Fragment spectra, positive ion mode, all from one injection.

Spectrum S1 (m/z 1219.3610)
[1132.987,100]; [355.100,66] = C14H20NaO9+; [341.023,58]; [446.208,54] = C28H30O5+•; [445.129,52]; [372.184,51];
[371.182,51] = C20H28NaO5+; [430.190,50] = C29H27NaO2+•; [447.162,45] = C21H28NaO9+; [431.176,37]; [429.231,35] = C18H37O11+; [356.080,34] = C24H13NaO2+•;
[357.163,31] = C28H21+; [281.015,26]; [373.185,24] = C18H29O8+; [343.084,20] = C9H20NaO12+; [342.124,19] = C23H18O3+•; [1134.055,18]
Result: Ion formula probably C54H68NaO30+. Observed at 66.4 min.

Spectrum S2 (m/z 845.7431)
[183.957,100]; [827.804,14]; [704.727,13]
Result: Ion formula probably C49H102N2O6P+. Some main peaks are unassigned, so the spectrum may be mixed. Observed at 66.6 min.

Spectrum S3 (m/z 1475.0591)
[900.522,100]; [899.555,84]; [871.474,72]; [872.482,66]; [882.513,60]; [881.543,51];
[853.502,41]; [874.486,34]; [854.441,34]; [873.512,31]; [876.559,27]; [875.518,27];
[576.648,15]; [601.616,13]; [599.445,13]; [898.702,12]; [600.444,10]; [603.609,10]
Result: Ion formula probably C81H152NO17P2+. The selected precursor is its M+2 isotope peak. Observed at 66.8 min.

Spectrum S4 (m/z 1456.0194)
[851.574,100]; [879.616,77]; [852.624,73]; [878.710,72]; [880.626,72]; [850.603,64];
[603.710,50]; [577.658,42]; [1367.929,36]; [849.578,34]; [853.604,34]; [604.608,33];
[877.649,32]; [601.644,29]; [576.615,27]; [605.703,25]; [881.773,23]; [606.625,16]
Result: Ion formula probably C81H149O17P2+. This ion alone may not settle the call. Some main peaks are unassigned, so the spectrum may be mixed. Observed at 66.8 min.

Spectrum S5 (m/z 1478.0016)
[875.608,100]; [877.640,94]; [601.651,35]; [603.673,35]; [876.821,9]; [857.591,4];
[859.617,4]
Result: Ion formula probably C81H148NaO17P2+. A better scan would help confirm this. Some main peaks are unassigned, so the spectrum may be mixed. Observed at 66.9 min.

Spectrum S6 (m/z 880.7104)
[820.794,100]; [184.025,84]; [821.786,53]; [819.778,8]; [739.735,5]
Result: Ion formula probably C52H99NO7P+. Some main peaks are unassigned, so the spectrum may be mixed. Observed at 66.9 min.

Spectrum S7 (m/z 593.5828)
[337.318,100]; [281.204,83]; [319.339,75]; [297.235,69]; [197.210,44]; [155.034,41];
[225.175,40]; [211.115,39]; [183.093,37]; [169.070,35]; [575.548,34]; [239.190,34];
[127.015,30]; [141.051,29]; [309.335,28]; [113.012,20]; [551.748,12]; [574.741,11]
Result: Ion formula probably C39H77O3+. A better scan would help confirm this. Some main peaks are unassigned, so the spectrum may be mixed. Observed at 66.9 min.

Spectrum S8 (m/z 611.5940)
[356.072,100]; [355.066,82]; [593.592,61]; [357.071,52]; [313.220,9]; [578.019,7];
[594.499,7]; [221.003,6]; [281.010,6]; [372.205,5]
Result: Ion formula probably C39H79O4+. Observed at 67.0 min.

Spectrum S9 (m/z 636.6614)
[268.300,100] = C18H38N+; [618.654,53] = C42H84NO+ (H2O lost); [368.389,31] = C24H50NO+; [286.310,18] = C18H40NO+; [619.657,14]; [269.303,10];
[369.391,4]
Result: [M+H]+ of C42H85NO2; a weak lead is N-[(2S,3R)-3-hydroxyoctadecan-2-yl]tetracosanamide, CCCCCCCCCCCCCCCCCCCCCCCC(=O)NC(C)C(O)CCCCCCCCCCCCCCC or something close to it. Observed at 67.0 min.
Chance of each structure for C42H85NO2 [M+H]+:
  N-[(2S,3R)-3-hydroxyoctadecan-2-yl]tetracosanamide, CCCCCCCCCCCCCCCCCCCCCCCC(=O)NC(C)C(O)CCCCCCCCCCCCCCC: 52%
  N-(1-hydroxyoctadecan-2-yl)tetracosanamide, CCCCCCCCCCCCCCCCCCCCCCCC(=O)NC(CO)CCCCCCCCCCCCCCCC: 5%
  none of these: 43%

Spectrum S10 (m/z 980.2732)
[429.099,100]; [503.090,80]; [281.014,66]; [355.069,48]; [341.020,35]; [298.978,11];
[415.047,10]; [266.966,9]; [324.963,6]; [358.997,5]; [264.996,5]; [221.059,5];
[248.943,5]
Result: Likely siloxane background ion. A better scan would help confirm this. Observed at 67.3 min.

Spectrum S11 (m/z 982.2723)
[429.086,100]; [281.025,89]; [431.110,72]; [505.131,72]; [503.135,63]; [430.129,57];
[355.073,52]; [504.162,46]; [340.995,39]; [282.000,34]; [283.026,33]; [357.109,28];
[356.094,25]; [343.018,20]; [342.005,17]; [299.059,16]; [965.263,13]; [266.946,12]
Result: Likely siloxane background ion. A better scan would help confirm this. Observed at 67.3 min.

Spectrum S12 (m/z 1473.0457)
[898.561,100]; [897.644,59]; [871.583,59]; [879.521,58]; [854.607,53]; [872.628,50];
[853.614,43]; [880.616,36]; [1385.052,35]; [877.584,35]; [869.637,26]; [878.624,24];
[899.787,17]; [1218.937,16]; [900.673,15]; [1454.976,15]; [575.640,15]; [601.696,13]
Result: Ion formula probably C81H152NO17P2+. Some main peaks are unassigned, so the spectrum may be mixed. Observed at 67.4 min.

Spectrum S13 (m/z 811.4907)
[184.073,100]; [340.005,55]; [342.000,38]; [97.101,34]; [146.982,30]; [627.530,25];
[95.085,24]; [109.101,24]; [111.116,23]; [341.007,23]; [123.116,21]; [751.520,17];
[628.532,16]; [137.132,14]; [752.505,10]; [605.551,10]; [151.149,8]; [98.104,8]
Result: Fragments with one fitting formula: 151.149 C11H19+, 137.132 C10H17+, 123.116 C9H15+, 111.116 C8H15+, 109.101 C8H13+, 97.101 C7H13+, 95.085 C7H11+. Observed at 67.4 min.

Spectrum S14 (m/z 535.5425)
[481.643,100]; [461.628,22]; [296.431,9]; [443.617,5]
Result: Likely inorganic or metal-containing ion. A better scan would help confirm this. Observed at 67.5 min.

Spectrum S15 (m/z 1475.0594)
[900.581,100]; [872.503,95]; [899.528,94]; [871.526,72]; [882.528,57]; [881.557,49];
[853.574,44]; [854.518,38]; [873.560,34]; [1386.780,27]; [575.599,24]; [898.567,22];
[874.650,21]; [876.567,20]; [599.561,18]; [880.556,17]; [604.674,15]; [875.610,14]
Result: Ion formula probably C81H154NO17P2+. Some main peaks are unassigned, so the spectrum may be mixed. Observed at 67.9 min.

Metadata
Organism or sample type: Homo sapiens
Acquired on: LTQ Orbitrap Velos
Material: Calu-3 2B4 cells
Time: 24 hours
Method: lipidomics, positive mode
Treatment: mock infection
Study: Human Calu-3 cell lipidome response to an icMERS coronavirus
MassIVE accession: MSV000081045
